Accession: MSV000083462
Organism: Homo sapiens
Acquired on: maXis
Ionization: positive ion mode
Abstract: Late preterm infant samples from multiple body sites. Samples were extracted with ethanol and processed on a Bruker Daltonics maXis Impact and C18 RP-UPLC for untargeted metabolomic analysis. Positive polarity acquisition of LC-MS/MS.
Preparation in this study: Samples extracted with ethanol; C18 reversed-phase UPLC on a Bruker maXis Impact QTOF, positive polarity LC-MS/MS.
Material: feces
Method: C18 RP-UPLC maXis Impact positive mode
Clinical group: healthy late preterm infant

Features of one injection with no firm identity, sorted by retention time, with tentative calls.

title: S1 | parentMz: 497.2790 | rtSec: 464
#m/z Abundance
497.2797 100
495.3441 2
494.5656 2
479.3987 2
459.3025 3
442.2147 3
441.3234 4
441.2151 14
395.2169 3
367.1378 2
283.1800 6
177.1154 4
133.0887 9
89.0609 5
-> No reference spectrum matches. No formula scored well. Mass differences fit C4H8 to 441.2151. Low-mass fragments fit 89.0609 C4H9O2+.

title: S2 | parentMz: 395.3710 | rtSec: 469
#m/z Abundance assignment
395.3710 75 C29H47+ (precursor)
199.1499 34 C15H19+ (C14H28 lost)
173.1326 39 C13H17+
161.1308 19 C12H17+
159.1180 85 C12H15+
157.1025 40 C12H13+
147.1186 57 C11H15+
145.1016 100 C11H13+
135.1180 20 C10H15+
133.1013 55 C10H13+
131.0865 27 C10H11+
95.0878 33
89.0602 33
81.0710 22 C6H9+
-> Likely formula C29H50O2 ([M+H-2H2O]+, ion C29H47+). Class: Steroids and steroid derivatives. Confidence 0.88.

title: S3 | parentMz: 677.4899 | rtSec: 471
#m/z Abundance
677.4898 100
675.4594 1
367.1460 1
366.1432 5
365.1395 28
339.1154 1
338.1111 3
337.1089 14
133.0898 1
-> Tentative composition C34H70NaO11+. This ion alone may not settle the call.

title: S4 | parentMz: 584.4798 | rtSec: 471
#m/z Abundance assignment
584.4824 16
568.4545 11
567.4566 28
371.2306 28 C16H35O9+
329.3096 8
327.1991 10 C14H31O8+
270.3186 15 C18H40N+
221.1408 17
197.2280 18 C14H29+
177.1148 60
134.0900 10
133.0876 100 C6H13O3+
89.0611 66 C4H9O2+
85.1027 22 C6H13+
-> Tentative composition C30H66NO9+. A better scan would help confirm this. Confidence 0.80.

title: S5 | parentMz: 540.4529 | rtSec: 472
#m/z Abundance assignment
524.4305 7
523.4276 25
328.2071 6
327.2060 37
283.1780 10
239.1528 10
221.1414 8
197.2264 14 C14H29+
177.1145 53
141.1664 6
133.0872 100
127.1498 8 C9H19+
89.0614 43
85.1019 12 C6H13+
-> Tentative composition C28H62NO8+. A better scan would help confirm this. Confidence 0.68.

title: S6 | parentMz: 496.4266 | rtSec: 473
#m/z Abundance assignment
494.5694 16
494.3338 12
493.3332 10
480.3987 7
479.3983 17 C26H55O7+ (NH3 lost)
283.1777 34 C12H27O7+
239.1514 10
177.1141 42
161.1340 6 C12H17+
135.1177 7 C10H15+
133.0872 100
89.0614 71
85.1036 12
71.0870 7 C5H11+
-> Likely formula C26H54O7 ([M+NH4]+, ion C26H58NO7+). A better scan would help confirm this. Confidence 0.84.
Candidates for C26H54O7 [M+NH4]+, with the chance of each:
- 3,6,9,12,15,18-Hexaoxadotriacontan-1-ol, CCCCCCCCCCCCCCOCCOCCOCCOCCOCCOCCO, p=28%
- CCCCCCCCCCCCC(C)OCCOCCOCCOCCOCCOCCO (in silico), p=5%
- something else, p=67%

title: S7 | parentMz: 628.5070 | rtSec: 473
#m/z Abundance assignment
628.5063 27 C32H70NO10+ (precursor)
626.4303 15
625.4760 18
612.4825 12
611.4805 40 C32H67O10+ (NH3 lost)
415.2576 24 C18H39O10+
221.1403 18 C10H21O5+
197.2277 20 C14H29+
178.1199 13
177.1146 73
133.0863 100 C6H13O3+
99.1160 12 C7H15+
89.0619 53
85.1034 18
-> Tentative composition C32H70NO10+. A better scan would help confirm this. Confidence 0.73.

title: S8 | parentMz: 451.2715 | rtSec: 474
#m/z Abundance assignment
451.2710 100 C23H40NaO7+ (precursor)
448.2847 3
435.3283 3
395.2071 10 C19H32NaO7+ (C4H8 lost)
341.3076 4
239.1521 16 C10H23O6+
177.1133 4 C8H17O4+
161.1340 4 C12H17+
151.1001 5
133.0875 18 C6H13O3+
107.0791 3
95.0879 3
89.0602 24 C4H9O2+
85.1037 7
-> Tentative composition C23H40NaO7+. This ion alone may not settle the call. Confidence 0.71.

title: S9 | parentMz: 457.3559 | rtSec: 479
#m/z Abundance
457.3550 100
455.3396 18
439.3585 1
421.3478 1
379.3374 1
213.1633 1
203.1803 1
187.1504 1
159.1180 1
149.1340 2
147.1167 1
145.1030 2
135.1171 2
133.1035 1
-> Tentative composition C30H47O3+. What was isolated is the M+2 isotope of that ion.

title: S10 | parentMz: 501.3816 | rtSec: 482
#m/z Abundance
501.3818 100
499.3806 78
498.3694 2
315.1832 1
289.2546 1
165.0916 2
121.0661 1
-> Tentative composition C26H54NaO7+. This ion alone may not settle the call.

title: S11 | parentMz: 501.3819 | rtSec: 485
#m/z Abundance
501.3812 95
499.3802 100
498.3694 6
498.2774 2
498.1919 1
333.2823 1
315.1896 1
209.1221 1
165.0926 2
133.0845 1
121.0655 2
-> Tentative composition C26H54NaO7+. This ion alone may not settle the call.

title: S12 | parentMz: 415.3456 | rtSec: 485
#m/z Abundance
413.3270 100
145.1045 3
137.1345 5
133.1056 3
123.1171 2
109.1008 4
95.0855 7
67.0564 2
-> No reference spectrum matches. Ranked ion formulas (unconfirmed): C24H47O5+ (score 0.42, explains 79%); C25H43N4O+ (score 0.14, explains 79%).

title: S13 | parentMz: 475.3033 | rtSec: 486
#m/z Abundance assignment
473.3326 8
472.3374 14
419.2379 7 C24H36O4P+ (C4H8 lost)
364.1784 23
363.1743 81 C20H28O4P+ (C8H16 lost)
308.1147 13
307.1121 100 C16H20O4P+ (C12H24 lost)
252.0511 9
251.0490 75
185.0104 4
147.1177 6 C11H15+
139.0033 4
109.1028 4
89.0252 4
-> Likely formula C28H43O4P ([M+H]+, ion C28H44O4P+). Class: Organic phosphoric acids and derivatives. Confidence 0.88.
Candidates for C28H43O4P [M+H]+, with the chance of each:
- bis(2,4-ditert-butylphenyl) hydrogen phosphate, CC(C)(C)c1ccc(OP(=O)(O)Oc2ccc(C(C)(C)C)cc2C(C)(C)C)c(C(C)(C)C)c1, p=30%
- bis(2,6-ditert-butylphenyl) hydrogen phosphate, CC(C)(C)c1cccc(C(C)(C)C)c1OP(=O)(O)Oc1c(C(C)(C)C)cccc1C(C)(C)C, p=7%
- CC(C)(C)CC(C)(C)c1ccc(OP(=O)(O)Oc2ccc(C(C)(C)CC(C)(C)C)cc2)cc1, p=4%
- bis(3,5-ditert-butylphenyl) hydrogen phosphate, CC(C)(C)c1cc(OP(=O)(O)Oc2cc(C(C)(C)C)cc(C(C)(C)C)c2)cc(C(C)(C)C)c1, p=3%
- something else, p=56%

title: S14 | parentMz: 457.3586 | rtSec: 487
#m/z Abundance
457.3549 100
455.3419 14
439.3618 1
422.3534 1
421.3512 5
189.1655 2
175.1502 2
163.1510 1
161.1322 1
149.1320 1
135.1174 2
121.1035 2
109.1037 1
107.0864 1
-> Tentative composition C30H47O3+. What was isolated is the M+2 isotope of that ion.

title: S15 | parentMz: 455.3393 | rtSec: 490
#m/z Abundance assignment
455.3392 100
453.3347 5
437.3549 2
199.1524 2
161.1361 2
151.1013 2
149.0608 2 C9H9O2+
147.1163 3
135.1171 2 C10H15+
121.1020 5 C9H13+
109.1003 2
105.0348 2 C7H5O+
95.0882 2
89.0617 2
-> Tentative composition C24H48NaO6+. This ion alone may not settle the call. Confidence 0.73.

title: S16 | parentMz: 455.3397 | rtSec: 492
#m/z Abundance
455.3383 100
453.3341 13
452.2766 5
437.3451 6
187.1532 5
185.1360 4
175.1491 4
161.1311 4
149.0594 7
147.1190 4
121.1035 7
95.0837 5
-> Tentative composition C24H48NaO6+. This ion alone may not settle the call.

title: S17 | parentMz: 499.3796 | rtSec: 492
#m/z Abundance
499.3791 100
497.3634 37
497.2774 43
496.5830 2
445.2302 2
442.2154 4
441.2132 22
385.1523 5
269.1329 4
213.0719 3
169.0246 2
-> Tentative composition C32H51O4+. A better scan would help confirm this.

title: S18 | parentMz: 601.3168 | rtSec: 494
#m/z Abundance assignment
601.3172 100 C28H51NaO10P+ (precursor)
546.2579 4
545.2541 16 C24H43NaO10P+ (C4H8 lost)
528.2459 4
527.2422 14 C24H41NaO9P+ (C4H10O lost)
501.2633 5
500.2518 2
499.2485 10
471.1787 9 C20H33NaO9P+ (C8H18O lost)
443.1844 4
316.1028 5
315.0996 35
259.0361 13
179.0690 10
-> Likely formula C28H51O10P ([M+Na]+, ion C28H51NaO10P+). A better scan would help confirm this. Confidence 0.78.

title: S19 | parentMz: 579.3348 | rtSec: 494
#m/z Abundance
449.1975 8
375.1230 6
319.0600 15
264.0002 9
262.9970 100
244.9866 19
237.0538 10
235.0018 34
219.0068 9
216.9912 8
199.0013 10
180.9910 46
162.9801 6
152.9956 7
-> Tentative composition C28H52O10P+. A better scan would help confirm this.

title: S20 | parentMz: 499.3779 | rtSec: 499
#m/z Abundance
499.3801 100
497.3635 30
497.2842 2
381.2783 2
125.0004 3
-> Tentative composition C32H51O4+. A better scan would help confirm this.

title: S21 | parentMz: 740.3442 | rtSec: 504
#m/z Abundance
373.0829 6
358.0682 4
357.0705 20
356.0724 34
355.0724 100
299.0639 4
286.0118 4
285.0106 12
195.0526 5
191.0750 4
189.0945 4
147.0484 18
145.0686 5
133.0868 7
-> Likely siloxane background ion. Confidence 0.95.

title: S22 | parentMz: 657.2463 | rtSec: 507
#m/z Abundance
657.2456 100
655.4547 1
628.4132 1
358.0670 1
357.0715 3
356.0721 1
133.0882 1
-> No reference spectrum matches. No formula scored well.

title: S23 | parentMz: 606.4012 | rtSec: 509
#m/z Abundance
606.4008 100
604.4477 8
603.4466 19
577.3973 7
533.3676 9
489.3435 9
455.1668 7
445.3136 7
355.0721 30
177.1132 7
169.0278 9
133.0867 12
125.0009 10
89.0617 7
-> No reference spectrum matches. No formula scored well. Low-mass fragments fit 89.0617 C4H9O2+.

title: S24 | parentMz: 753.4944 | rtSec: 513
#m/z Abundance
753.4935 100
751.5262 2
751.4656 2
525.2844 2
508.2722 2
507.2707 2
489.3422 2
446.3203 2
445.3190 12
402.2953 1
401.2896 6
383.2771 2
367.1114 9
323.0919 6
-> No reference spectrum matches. Ranked ion formulas (unconfirmed): C45H69O9+ (score 0.18, explains 85%).

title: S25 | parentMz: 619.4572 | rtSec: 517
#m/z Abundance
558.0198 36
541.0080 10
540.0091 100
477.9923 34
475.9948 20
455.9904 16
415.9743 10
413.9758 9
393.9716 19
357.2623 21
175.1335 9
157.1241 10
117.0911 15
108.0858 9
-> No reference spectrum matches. No formula scored well. Low-mass fragments fit 157.1241 C9H17O2+.

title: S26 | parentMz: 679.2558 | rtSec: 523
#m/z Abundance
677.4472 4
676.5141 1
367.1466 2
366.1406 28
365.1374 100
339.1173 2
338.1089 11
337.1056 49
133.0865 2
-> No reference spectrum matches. Ranked ion formulas (unconfirmed): C40H39O10+ (score 0.11, explains 91%).

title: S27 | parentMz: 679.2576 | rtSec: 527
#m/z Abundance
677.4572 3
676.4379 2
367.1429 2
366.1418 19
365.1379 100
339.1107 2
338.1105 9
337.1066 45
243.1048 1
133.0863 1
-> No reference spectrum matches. Ranked ion formulas (unconfirmed): C33H43O15+ (score 0.33, explains 88%); C40H39O10+ (score 0.10, explains 88%).

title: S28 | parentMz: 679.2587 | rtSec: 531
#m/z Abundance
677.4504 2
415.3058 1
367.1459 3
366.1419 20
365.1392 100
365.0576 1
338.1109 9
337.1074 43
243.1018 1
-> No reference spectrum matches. Ranked ion formulas (unconfirmed): C33H43O15+ (score 0.28, explains 92%).

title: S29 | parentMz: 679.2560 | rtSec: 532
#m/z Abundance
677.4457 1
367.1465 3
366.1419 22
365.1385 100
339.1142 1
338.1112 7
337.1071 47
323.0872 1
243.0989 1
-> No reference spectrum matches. Ranked ion formulas (unconfirmed): C40H39O10+ (score 0.19, explains 93%).
